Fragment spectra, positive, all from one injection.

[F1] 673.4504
1. 84.081	25 (C5H10N+)
2. 102.091	14 (C5H12NO+)
3. 173.165	33 (C9H21N2O+)
4. 201.124	94 (C9H17N2O3+)
5. 243.134	100
6. 255.171	22 (C13H23N2O3+)
7. 373.282	56 (C18H37N4O4+)
8. 443.251	17 (C20H35N4O7+)
9. 615.408	56 (C29H55N6O8+ (loss of C3H6O))
10. 673.448	16 (C32H61N6O9+ (precursor))
C32H61N6O9+; most likely C32H60N6O9 as [M+H]+. No structure assigned. Likely class: Fatty Acyls. tR 4.2 min.
Structure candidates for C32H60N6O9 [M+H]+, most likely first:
  0.48 CCCCCCC(=O)NCCCCCN(O)C(=O)CCC(=O)NCCCCCN(O)C(=O)CCC(=O)NCCCCCN(O)C(C)=O
  0.52 something else

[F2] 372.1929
1. 70.065	21 (C4H8N+)
2. 84.081	26 (C5H10N+)
3. 86.096	14 (C5H12N+)
4. 105.070	7 (C8H9+)
5. 128.070	53 (C6H10NO2+)
6. 132.081	100 (C9H10N+)
7. 201.139	50 (C13H17N2+ (loss of C7H9NO4))
8. 229.134	12 (C14H17N2O+ (loss of C6H9NO3))
9. 257.129	13 (C15H17N2O2+ (loss of C5H9NO2))
10. 275.140	8 (C15H19N2O3+ (loss of C5H7NO))
C20H26N3O4+; most likely C20H25N3O4 as [M+H]+. No structure assigned. tR 4.2 min.

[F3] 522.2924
1. 72.081	30 (C4H10N+)
2. 86.096	19 (C5H12N+)
3. 136.076	100 (C8H10NO+)
4. 166.087	15 (C9H12NO2+)
5. 185.165	23 (C10H21N2O+)
6. 213.160	10 (C11H21N2O2+)
7. 231.172	9
8. 235.145	10 (C13H19N2O2+)
9. 292.131	26 (C16H20O5+•)
10. 363.205	8
Best ion formula, uncertain: C25H40N5O7+. tR 4.2 min.

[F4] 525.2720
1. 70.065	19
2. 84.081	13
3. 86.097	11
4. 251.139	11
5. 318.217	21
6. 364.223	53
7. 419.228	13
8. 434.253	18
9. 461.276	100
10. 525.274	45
Small ions: 86.097 C5H12N+, 84.081 C5H10N+, 70.065 C4H8N+. Possible markers: 70.065 (proline immonium). Formula candidates: C28H37N4O6+ 0.19. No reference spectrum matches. tR 4.2 min.

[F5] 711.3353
1. 127.087	9 (C6H11N2O+)
2. 136.076	50 (C8H10NO+)
3. 155.082	50 (C7H11N2O2+)
4. 166.086	7 (C9H12NO2+)
5. 193.097	18 (C10H13N2O2+)
6. 201.124	6 (C9H17N2O3+)
7. 290.151	7 (C15H20N3O3+)
8. 318.145	40 (C16H20N3O4+)
9. 329.150	24
10. 483.223	100
C35H47N6O10+; most likely C35H46N6O10 as [M+H]+. No structure assigned. tR 4.2 min.

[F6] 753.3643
1. 120.893	2
2. 223.106	4 (C9H16N2NaO3+)
3. 323.207	4
4. 334.183	3
5. 527.280	4
6. 605.324	6
7. 622.330	39
8. 623.338	100
9. 689.404	8
10. 753.371	15 (C32H54N6NaO13+ (precursor))
Best ion formula, uncertain: C32H54N6NaO13+. This ion alone may not settle the call. tR 4.2 min.

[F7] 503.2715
1. 70.065	42 (C4H8N+)
2. 86.096	55 (C5H12N+)
3. 183.149	33 (C10H19N2O+)
4. 197.128	44 (C10H17N2O2+)
5. 215.139	35 (C10H19N2O3+)
6. 243.134	50 (C11H19N2O4+)
7. 247.148	100 (C19H19+)
8. 275.143	68 (C20H19O+)
9. 324.228	24 (C17H30N3O3+ (loss of C5H9NO6))
10. 388.227	42
Best ion formula, uncertain: C22H39N4O9+. This scan alone may not settle the call. tR 4.2 min.

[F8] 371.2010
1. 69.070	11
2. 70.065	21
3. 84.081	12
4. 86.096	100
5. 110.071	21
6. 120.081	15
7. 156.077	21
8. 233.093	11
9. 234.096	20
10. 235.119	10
Small ions: 156.077 C6H10N3O2+, 120.081 C8H10N+, 110.071 C5H8N3+, 86.096 C5H12N+, 84.081 C5H10N+, 70.065 C4H8N+, 69.070 C5H9+. Possible markers: 110.071 (histidine immonium), 86.096 (leucine or isoleucine immonium), 70.065 (proline immonium). No confident formula. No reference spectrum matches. tR 4.2 min.

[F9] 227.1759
1. 55.018	46 (C3H3O+ (loss of C9H20N2O))
2. 55.054	64 (C4H7+ (loss of C8H16N2O2))
3. 69.034	23 (C4H5O+ (loss of C8H18N2O))
4. 69.070	50 (C5H9+ (loss of C7H14N2O2))
5. 81.070	25 (C6H9+ (loss of C6H14N2O2))
6. 93.070	37 (C7H9+ (loss of C5H14N2O2))
7. 95.086	21 (C7H11+ (loss of C5H12N2O2))
8. 111.081	100 (C7H11O+ (loss of C5H12N2O))
9. 143.034	50
10. 153.055	19
Best ion formula, uncertain: C12H23N2O2+. Possibly formed in the source. tR 4.2 min.

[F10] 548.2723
1. 86.096	100 (C5H12N+)
2. 185.093	46 (C8H13N2O3+)
3. 213.088	61 (C9H13N2O4+)
4. 217.134	54 (C13H17N2O+)
5. 233.151	29
6. 245.130	36 (C14H17N2O2+)
7. 270.110	39 (C13H18O6+•)
8. 298.178	37
9. 364.189	39
10. 378.168	65 (C20H26O7+•)
Best ion formula, uncertain: C26H38N5O8+. tR 4.2 min.

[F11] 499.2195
1. 70.065	29 (C4H8N+)
2. 72.081	32 (C4H10N+)
3. 84.044	20 (C4H6NO+)
4. 86.096	51 (C5H12N+)
5. 120.081	100 (C8H10N+)
6. 136.076	54 (C8H10NO+)
7. 166.087	35 (C9H12NO2+)
8. 177.103	23 (C10H13N2O+)
9. 205.098	37 (C11H13N2O2+)
10. 277.120	37 (C17H15N3O+•)
C25H31N4O7+; most likely C25H30N4O7 as [M+H]+. No structure assigned. Likely class: Polypeptides. tR 4.2 min.

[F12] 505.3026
1. 70.065	51 (C4H8N+)
2. 86.096	56 (C5H12N+)
3. 116.071	48 (C5H10NO2+)
4. 136.076	46 (C8H10NO+)
5. 199.181	49 (C11H23N2O+)
6. 227.176	25 (C12H23N2O2+)
7. 231.114	12
8. 249.124	29 (C13H17N2O3+)
9. 277.120	12
10. 279.136	100
C26H41N4O6+; most likely C26H40N4O6 as [M+H]+. No structure assigned. tR 4.2 min.

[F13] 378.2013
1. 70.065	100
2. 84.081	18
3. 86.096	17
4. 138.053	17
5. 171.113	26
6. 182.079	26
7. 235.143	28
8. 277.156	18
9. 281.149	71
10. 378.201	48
Small ions: 171.113 C8H15N2O2+, 86.096 C5H12N+, 84.081 C5H10N+, 70.065 C4H8N+. Possible markers: 86.096 (leucine or isoleucine immonium), 84.081 (lysine or pipecolate immonium), 70.065 (proline immonium). No confident formula. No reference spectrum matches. tR 4.2 min.

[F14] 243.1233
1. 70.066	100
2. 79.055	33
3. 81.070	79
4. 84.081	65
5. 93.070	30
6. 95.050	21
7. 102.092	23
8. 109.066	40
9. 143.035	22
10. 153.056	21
Neutral losses: C6H10O5 to 81.070. Small ions: 102.092 C5H12NO+, 95.050 C6H7O+, 93.070 C7H9+, 84.081 C5H10N+, 81.070 C6H9+, 79.055 C6H7+, 70.066 C4H8N+. Possible markers: 84.081 (lysine or pipecolate immonium), 70.066 (proline immonium). No confident formula. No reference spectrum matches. tR 4.2 min.

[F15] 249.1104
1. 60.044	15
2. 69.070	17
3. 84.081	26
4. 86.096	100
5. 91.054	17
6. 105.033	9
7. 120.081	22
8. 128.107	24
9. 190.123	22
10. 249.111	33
Small ions: 128.107 C7H14NO+, 120.081 C8H10N+, 91.054 C7H7+, 86.096 C5H12N+, 84.081 C5H10N+, 69.070 C5H9+, 60.044 C2H6NO+. Possible markers: 120.081 (phenylalanine immonium), 91.054 (benzyl or tropylium), 86.096 (leucine or isoleucine immonium). No confident formula. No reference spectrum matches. tR 4.2 min.

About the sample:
Organism: Streptomyces coelicolor
Instrument: Orbitrap ID-X
Sample: method: Orbitrap ID-X LC-MS/MS; extract: butanol
Data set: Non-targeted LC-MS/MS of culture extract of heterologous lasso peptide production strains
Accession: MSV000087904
